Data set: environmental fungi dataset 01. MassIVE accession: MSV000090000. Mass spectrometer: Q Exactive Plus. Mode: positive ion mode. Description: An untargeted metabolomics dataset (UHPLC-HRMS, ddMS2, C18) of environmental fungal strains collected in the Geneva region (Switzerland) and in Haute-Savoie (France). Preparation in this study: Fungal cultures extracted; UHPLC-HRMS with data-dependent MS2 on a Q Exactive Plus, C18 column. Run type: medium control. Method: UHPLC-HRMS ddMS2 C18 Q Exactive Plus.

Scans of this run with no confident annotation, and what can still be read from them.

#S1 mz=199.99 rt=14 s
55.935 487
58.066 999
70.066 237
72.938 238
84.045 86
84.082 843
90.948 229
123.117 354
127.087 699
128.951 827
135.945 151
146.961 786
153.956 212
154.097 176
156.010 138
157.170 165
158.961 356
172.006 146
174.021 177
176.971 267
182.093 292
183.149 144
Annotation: Likely iron adduct ion: FeC8H9ONa+.

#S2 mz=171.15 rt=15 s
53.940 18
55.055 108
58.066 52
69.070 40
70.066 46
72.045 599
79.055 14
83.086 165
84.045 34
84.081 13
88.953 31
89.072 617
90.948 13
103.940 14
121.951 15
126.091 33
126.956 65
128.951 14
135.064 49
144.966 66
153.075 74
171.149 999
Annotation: No confident formula. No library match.

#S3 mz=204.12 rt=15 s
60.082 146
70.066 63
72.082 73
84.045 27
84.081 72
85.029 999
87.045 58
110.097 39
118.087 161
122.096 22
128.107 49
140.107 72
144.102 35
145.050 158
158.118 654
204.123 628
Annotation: No confident formula. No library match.
